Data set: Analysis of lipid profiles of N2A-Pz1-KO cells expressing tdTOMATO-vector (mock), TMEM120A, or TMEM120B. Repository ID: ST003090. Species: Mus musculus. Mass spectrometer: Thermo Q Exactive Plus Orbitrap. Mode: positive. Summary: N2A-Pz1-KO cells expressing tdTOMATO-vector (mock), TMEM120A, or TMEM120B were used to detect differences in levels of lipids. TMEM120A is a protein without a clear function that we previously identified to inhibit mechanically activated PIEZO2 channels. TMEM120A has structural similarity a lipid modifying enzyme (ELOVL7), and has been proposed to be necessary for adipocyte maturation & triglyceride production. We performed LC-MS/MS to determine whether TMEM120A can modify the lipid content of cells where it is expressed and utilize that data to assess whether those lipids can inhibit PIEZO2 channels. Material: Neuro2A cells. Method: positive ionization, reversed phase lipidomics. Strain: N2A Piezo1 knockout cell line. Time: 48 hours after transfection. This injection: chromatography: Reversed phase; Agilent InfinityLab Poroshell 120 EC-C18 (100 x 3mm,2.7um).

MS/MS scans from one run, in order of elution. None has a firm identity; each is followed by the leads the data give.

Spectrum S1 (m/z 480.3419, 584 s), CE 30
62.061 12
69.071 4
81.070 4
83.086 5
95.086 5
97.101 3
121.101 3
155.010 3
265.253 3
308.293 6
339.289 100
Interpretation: Fragments with one fitting formula: 95.086 C7H11+. Formula candidates: C26H46N3O5+, score 0.10. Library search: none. The spectrum may be mixed.

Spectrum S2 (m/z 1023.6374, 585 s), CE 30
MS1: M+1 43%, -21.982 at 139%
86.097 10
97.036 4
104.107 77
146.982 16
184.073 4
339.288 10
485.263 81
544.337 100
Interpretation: Fragments with one fitting formula: 104.107 C5H14NO+, 86.097 C5H12N+. No formula scored well. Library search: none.

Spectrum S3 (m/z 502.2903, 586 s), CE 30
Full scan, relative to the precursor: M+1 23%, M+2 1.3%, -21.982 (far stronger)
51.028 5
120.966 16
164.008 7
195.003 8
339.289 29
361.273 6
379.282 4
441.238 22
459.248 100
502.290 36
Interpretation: Ion formula C23H46NNaO7P+; adduct and structure open.

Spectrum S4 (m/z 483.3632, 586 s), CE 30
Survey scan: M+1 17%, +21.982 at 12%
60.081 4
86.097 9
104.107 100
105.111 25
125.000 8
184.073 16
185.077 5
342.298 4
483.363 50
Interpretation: A weak lead: LPC O-16:0, C24H52NO6P, [M+H]+. What was isolated is the M+1 isotope of that ion. (p = 0.64)

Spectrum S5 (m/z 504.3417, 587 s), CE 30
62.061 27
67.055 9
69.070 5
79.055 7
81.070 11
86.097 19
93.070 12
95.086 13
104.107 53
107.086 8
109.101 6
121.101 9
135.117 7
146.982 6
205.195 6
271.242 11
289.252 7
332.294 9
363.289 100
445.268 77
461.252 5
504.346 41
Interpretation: Ion formula probably C24H52NNaO6P+. (p = 0.62) The spectrum may be mixed.
Peak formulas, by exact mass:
504.346 C24H52NNaO6P+ precursor
271.242 C20H31+
205.195 C15H25+
146.982 C2H5NaO4P+
135.117 C10H15+
121.101 C9H13+
109.101 C8H13+
107.086 C8H11+
104.107 C5H14NO+
95.086 C7H11+
93.070 C7H9+
86.097 C5H12N+
81.070 C6H9+
79.055 C6H7+
69.070 C5H9+
67.055 C5H7+
62.061 C2H8NO+

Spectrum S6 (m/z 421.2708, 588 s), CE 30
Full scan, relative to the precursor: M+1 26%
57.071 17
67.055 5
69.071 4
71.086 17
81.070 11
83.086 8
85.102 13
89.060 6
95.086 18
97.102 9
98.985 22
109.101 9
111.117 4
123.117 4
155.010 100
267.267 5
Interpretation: Ion formula probably C21H42O6P+. (p = 0.74).
Peak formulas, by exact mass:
155.010 C3H8O5P+
123.117 C9H15+
111.117 C8H15+
109.101 C8H13+
98.985 H4O4P+
97.102 C7H13+
95.086 C7H11+
85.102 C6H13+
83.086 C6H11+
81.070 C6H9+
71.086 C5H11+
67.055 C5H7+
57.071 C4H9+
Possible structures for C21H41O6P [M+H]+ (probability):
CPA(18:0/0:0), CCCCCCCCCCCCCCCCCC(=O)OCC1COP(=O)(O)O1, p=0.41
other, p=0.59

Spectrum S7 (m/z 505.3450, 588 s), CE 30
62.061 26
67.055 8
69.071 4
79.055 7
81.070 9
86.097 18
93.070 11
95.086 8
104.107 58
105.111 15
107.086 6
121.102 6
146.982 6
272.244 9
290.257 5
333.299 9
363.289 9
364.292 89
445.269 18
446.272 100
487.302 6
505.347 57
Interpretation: Ion formula C24H52NNaO6P+; adduct and structure open. What was isolated is the M+1 isotope of that ion. The spectrum may be mixed.

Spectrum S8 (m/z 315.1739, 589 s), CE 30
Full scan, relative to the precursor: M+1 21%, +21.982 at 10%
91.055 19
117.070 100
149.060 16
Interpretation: Ion formula probably C23H23O+. (p = 0.78).
Peak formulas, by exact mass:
117.070 C9H9+
91.055 C7H7+

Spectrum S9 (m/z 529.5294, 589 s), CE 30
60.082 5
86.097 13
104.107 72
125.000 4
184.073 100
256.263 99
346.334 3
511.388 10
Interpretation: Fragments with one fitting formula: 104.107 C5H14NO+, 86.097 C5H12N+. No formula scored well. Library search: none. The spectrum may be mixed.

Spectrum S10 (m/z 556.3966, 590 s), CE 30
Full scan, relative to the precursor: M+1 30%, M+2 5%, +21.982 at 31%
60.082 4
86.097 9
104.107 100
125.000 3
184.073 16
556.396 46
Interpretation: Ion formula probably C27H59NO8P+. This ion alone may not settle the call. (p = 0.72).
Peak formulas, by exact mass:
556.396 C27H59NO8P+ precursor
184.073 C5H15NO4P+
104.107 C5H14NO+
86.097 C5H12N+
60.082 C3H10N+

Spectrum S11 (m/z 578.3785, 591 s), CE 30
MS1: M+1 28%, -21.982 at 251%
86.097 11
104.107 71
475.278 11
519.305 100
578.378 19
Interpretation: Ion C27H58NNaO8P+, likely [M+Na]+ of C27H58NO8P; structure open.

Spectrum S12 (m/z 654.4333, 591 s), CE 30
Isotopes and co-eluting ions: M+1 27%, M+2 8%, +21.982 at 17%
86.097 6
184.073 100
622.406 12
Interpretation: Ion formula probably C32H65NO10P+. (p = 0.67).
Peak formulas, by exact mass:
184.073 C5H15NO4P+
86.097 C5H12N+

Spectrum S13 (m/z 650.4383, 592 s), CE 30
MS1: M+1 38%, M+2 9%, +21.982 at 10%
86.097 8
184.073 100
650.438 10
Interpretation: A weak lead: PC 25:1;O, C33H65NO9P, [M]+. (p = 0.70).
Peak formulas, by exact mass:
650.438 C33H65NO9P+ precursor
184.073 C5H15NO4P+
86.097 C5H12N+

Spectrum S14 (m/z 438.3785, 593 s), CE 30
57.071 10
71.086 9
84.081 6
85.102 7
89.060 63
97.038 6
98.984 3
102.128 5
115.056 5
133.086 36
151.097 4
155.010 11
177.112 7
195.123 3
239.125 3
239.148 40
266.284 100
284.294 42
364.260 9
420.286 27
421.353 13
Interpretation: Ion C23H52NO6+, likely [M+NH4]+ of C23H48O6; structure open. The spectrum may be mixed.

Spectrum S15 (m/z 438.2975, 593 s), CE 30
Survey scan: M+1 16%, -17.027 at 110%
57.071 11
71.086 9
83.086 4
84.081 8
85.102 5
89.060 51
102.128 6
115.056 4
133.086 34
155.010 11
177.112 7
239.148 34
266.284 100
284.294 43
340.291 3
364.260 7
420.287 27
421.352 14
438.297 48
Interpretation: Ion formula C21H45NO6P+; adduct and structure open.
